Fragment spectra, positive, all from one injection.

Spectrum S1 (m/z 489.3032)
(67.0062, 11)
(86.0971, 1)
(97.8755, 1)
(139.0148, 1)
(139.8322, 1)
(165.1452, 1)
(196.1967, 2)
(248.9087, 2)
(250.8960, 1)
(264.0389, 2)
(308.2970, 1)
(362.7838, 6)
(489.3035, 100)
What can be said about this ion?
Fragments with one fitting formula: 139.0148 C5H3N2O3+, 86.0971 C5H12N+. No confident formula. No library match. Eluted at 879 s.

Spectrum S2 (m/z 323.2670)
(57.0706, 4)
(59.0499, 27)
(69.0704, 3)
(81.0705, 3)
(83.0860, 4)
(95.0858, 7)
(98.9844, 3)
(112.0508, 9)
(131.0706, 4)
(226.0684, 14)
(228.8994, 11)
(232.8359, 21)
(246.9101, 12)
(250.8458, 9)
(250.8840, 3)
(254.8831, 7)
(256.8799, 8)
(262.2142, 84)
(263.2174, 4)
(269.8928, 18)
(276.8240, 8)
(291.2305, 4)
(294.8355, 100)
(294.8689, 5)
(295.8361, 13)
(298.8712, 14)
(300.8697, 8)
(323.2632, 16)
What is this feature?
Fragments with one fitting formula: 112.0508 C4H6N3O+, 95.0858 C7H11+. No confident formula. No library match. Eluted at 870 s.

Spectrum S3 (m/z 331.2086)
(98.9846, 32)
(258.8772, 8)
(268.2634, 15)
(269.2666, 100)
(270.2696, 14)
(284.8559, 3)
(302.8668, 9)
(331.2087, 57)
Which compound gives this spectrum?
The ion is C15H32NaO6+. This ion alone may not settle the call. Much of the strong signal is not assigned to this ion. Eluted at 866 s.

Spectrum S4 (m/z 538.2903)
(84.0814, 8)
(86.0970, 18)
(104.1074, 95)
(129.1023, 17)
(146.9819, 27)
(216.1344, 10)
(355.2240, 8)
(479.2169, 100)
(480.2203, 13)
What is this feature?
Tentatively the lipid LPC 18:4 (C26H46NO7P, [M+Na]+). Eluted at 880 s.
Annotated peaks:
  84.0814 C5H10N+
  86.0970 C5H12N+
  104.1074 C5H14NO+
  146.9819 C2H5NaO4P+
  479.2169 C23H37NaO7P+ loss of C3H9N

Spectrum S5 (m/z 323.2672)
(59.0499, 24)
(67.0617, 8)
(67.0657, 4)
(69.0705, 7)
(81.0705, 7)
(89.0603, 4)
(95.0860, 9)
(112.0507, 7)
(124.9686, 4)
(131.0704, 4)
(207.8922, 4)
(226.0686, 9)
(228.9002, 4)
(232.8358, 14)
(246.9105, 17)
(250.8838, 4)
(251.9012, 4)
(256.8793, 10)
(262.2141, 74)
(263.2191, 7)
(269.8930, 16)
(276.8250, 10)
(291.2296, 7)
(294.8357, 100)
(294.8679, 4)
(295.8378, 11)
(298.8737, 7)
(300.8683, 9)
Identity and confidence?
Fragments with one fitting formula: 112.0507 C4H6N3O+, 95.0860 C7H11+, 81.0705 C6H9+, 69.0705 C5H9+. No confident formula. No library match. Eluted at 876 s.

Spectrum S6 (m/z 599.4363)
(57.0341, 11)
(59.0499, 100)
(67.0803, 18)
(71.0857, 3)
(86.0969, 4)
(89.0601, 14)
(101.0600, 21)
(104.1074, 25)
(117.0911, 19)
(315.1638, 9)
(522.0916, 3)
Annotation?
Tentatively CC(O)COC(C)COC(C)COC(C)COC(C)COCC(C)OCC(C)OCC(C)OCC(C)OCC(C)O or a related isomer (C30H62O11, [M+H]+). Likely class: Organooxygen compounds. Eluted at 867 s.
Annotated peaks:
  57.0341 C3H5O+
  59.0499 C3H7O+
  89.0601 C4H9O2+
  101.0600 C5H9O2+
  117.0911 C6H13O2+
Candidates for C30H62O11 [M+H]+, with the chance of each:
  PPG (10), CC(O)COC(C)COC(C)COC(C)COC(C)COC(C)COC(C)COC(C)COC(C)COC(C)CO, p=30%
  CC(O)COC(C)COC(C)COC(C)COC(C)COCC(C)OCC(C)OCC(C)OCC(C)OCC(C)O, p=9%
  something else, p=61%

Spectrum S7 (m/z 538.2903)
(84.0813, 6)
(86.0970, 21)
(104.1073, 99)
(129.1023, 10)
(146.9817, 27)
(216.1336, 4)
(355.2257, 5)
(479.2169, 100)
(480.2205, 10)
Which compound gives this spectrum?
Tentatively the lipid LPC 18:4 (C26H46NO7P, [M+Na]+). Eluted at 874 s.
Annotated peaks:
  84.0813 C5H10N+
  86.0970 C5H12N+
  104.1073 C5H14NO+
  146.9817 C2H5NaO4P+
  479.2169 C23H37NaO7P+ loss of C3H9N

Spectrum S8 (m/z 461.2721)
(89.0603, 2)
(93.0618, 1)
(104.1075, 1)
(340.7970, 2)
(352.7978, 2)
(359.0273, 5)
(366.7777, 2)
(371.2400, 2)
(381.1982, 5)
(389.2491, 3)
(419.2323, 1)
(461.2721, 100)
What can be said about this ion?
Tentative composition C21H42NaO9+. The call may need more than this one scan. Eluted at 877 s.

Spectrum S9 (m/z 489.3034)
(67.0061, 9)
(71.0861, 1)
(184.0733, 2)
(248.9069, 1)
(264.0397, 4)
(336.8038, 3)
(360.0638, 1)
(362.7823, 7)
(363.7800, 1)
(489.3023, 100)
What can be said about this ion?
Tentative composition C23H46NaO9+. This ion alone may not settle the call. Eluted at 873 s.

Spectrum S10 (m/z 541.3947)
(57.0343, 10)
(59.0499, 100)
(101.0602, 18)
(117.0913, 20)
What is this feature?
Likely PPG (9), CC(O)COC(C)COC(C)COC(C)COC(C)COC(C)COC(C)COC(C)COC(C)CO (C27H56O10, [M+H]+). Likely class: Organooxygen compounds. Eluted at 881 s.
Annotated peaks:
  57.0343 C3H5O+
  59.0499 C3H7O+
  101.0602 C5H9O2+
  117.0913 C6H13O2+
Candidates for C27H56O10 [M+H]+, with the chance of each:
  PPG (9), CC(O)COC(C)COC(C)COC(C)COC(C)COC(C)COC(C)COC(C)COC(C)CO, p=71%
  something else, p=29%

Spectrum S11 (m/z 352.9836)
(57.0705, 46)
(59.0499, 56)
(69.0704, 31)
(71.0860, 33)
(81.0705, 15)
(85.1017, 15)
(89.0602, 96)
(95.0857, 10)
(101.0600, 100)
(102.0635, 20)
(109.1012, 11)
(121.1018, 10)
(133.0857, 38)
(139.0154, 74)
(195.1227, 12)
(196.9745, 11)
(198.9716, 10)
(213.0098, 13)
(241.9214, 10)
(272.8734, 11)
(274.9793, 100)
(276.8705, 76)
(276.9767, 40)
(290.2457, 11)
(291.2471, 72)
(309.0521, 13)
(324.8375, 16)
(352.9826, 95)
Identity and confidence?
Fragments with one fitting formula: 121.1018 C9H13+, 109.1012 C8H13+, 101.0600 C5H9O2+, 95.0857 C7H11+, 89.0602 C4H9O2+, 85.1017 C6H13+, 81.0705 C6H9+, 71.0860 C5H11+, 69.0704 C5H9+, 57.0705 C4H9+. Often a marker: 89.0602 (polyethylene glycol unit); isomers are possible. No confident formula. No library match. Eluted at 880 s.

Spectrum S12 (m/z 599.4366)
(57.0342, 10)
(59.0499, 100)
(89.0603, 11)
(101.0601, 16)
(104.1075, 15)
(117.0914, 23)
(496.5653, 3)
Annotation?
Tentatively CC(O)COC(C)COC(C)COC(C)COC(C)COCC(C)OCC(C)OCC(C)OCC(C)OCC(C)O or a related isomer (C30H62O11, [M+H]+). Likely class: Organooxygen compounds. Eluted at 878 s.
Annotated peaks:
  57.0342 C3H5O+
  59.0499 C3H7O+
  89.0603 C4H9O2+
  101.0601 C5H9O2+
  117.0914 C6H13O2+
Candidates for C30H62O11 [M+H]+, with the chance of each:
  PPG (10), CC(O)COC(C)COC(C)COC(C)COC(C)COC(C)COC(C)COC(C)COC(C)COC(C)CO, p=30%
  CC(O)COC(C)COC(C)COC(C)COC(C)COCC(C)OCC(C)OCC(C)OCC(C)OCC(C)O, p=13%
  something else, p=57%

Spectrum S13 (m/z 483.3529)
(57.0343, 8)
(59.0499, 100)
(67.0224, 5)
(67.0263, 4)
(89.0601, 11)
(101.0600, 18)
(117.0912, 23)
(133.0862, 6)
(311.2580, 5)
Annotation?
[M+H]+ of C24H50O9; probably PPG (8), CC(O)COC(C)COC(C)COC(C)COC(C)COC(C)COC(C)COC(C)CO or a near isomer. Likely class: Organooxygen compounds. Eluted at 877 s.
Annotated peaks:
  57.0343 C3H5O+
  59.0499 C3H7O+
  89.0601 C4H9O2+
  101.0600 C5H9O2+
  117.0912 C6H13O2+
  133.0862 C6H13O3+
Candidates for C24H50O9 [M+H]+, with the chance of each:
  PPG (8), CC(O)COC(C)COC(C)COC(C)COC(C)COC(C)COC(C)COC(C)CO, p=22%
  CC(O)COC(C)COC(C)COC(C)COCC(C)OCC(C)OCC(C)OCC(C)O, p=12%
  something else, p=66%

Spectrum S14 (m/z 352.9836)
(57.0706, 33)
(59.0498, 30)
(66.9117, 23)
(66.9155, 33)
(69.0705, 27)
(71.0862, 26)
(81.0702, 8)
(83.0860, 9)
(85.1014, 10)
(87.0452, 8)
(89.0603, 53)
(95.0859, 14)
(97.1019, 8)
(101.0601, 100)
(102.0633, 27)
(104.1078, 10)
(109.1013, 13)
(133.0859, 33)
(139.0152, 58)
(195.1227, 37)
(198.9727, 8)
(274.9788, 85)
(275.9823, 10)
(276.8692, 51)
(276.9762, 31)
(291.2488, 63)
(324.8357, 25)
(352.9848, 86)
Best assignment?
Fragments with one fitting formula: 133.0859 C6H13O3+, 109.1013 C8H13+, 104.1078 C5H14NO+, 101.0601 C5H9O2+, 97.1019 C7H13+, 95.0859 C7H11+, 89.0603 C4H9O2+, 85.1014 C6H13+, 83.0860 C6H11+, 81.0702 C6H9+, 71.0862 C5H11+, 69.0705 C5H9+, 59.0498 C3H7O+, 57.0706 C4H9+. Often a marker: 133.0859 (polyethylene glycol unit), 89.0603 (polyethylene glycol unit); isomers are possible. No confident formula. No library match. Eluted at 874 s.

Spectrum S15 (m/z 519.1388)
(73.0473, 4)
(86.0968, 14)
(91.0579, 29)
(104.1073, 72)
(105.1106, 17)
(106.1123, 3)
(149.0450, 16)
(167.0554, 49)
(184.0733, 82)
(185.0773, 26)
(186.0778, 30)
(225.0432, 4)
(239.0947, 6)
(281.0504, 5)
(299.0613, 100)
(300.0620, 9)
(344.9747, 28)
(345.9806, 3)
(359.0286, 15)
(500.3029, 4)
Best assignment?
Reads as metal adduct ion. Eluted at 880 s.

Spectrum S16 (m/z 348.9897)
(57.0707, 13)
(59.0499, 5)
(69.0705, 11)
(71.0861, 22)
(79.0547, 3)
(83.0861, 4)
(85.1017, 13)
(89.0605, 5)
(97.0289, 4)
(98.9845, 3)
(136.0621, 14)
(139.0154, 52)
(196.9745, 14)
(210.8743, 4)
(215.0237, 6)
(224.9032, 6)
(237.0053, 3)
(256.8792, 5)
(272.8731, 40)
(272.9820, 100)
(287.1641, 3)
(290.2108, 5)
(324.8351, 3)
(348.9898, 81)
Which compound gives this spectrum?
[M+Na]+ of C9H18Cl3O4P; probably Tris(1-chloro-2-propyl)phosphate, CC(CCl)OP(=O)(OC(C)CCl)OC(C)CCl or a near isomer. Likely class: Organic phosphoric acids and derivatives. Eluted at 878 s.
Annotated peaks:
  57.0707 C4H9+
  59.0499 C3H7O+
  69.0705 C5H9+
  71.0861 C5H11+
  83.0861 C6H11+
  85.1017 C6H13+
  272.9820 C6H13Cl2NaO4P+ loss of C3H5Cl
  348.9898 C9H18Cl3NaO4P+ (precursor)
Candidates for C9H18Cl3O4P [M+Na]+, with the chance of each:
  Tris(1-chloro-2-propyl)phosphate, CC(CCl)OP(=O)(OC(C)CCl)OC(C)CCl, p=47%
  Tris(3-chloropropyl) phosphate, O=P(OCCCCl)(OCCCCl)OCCCCl, p=9%
  Tris(2-chloropropyl) phosphate, CC(Cl)COP(=O)(OCC(C)Cl)OCC(C)Cl, p=6%
  bis(1-chloropropan-2-yl) 2-chloropropyl phosphate, CC(Cl)COP(=O)(OC(C)CCl)OC(C)CCl, p=5%
  something else, p=33%

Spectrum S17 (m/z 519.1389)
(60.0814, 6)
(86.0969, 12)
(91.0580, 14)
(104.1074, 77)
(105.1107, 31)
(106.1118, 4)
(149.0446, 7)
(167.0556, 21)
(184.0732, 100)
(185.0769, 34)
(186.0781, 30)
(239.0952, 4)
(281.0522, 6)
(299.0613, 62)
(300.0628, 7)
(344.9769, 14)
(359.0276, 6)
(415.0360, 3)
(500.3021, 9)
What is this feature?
Reads as metal adduct ion. Eluted at 874 s.

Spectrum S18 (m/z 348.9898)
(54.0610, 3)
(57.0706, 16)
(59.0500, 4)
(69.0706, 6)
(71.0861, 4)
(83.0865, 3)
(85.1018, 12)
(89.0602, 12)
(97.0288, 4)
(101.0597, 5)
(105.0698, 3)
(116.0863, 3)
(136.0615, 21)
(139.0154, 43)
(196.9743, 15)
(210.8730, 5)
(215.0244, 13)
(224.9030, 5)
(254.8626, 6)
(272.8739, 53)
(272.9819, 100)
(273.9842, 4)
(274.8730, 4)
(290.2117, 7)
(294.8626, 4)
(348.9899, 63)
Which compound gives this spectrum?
The ion is C9H18Cl3NaO4P+. Eluted at 872 s.

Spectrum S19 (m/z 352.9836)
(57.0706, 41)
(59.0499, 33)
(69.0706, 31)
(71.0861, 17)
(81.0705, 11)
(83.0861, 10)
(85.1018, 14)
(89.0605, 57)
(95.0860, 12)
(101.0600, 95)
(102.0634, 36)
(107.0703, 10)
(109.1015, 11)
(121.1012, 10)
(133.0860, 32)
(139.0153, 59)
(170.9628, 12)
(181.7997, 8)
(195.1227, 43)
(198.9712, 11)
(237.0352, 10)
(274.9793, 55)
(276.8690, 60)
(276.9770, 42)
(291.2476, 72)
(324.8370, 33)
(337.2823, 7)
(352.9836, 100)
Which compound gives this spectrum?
Fragments with one fitting formula: 133.0860 C6H13O3+, 121.1012 C9H13+, 109.1015 C8H13+, 107.0703 C4H11O3+, 101.0600 C5H9O2+, 95.0860 C7H11+, 89.0605 C4H9O2+, 85.1018 C6H13+, 83.0861 C6H11+, 81.0705 C6H9+, 71.0861 C5H11+, 69.0706 C5H9+, 59.0499 C3H7O+. Often a marker: 133.0860 (polyethylene glycol unit), 89.0605 (polyethylene glycol unit); isomers are possible. No confident formula. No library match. Eluted at 869 s.

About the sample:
Species: Vulcanidas insolatus
Mass spectrometer: Q Exactive
Preparation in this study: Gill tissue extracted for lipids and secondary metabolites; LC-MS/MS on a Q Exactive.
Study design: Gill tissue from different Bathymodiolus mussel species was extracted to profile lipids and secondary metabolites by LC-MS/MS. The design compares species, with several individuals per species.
Run details: material: gill tissue
Study: Bathymodiolus comp
MassIVE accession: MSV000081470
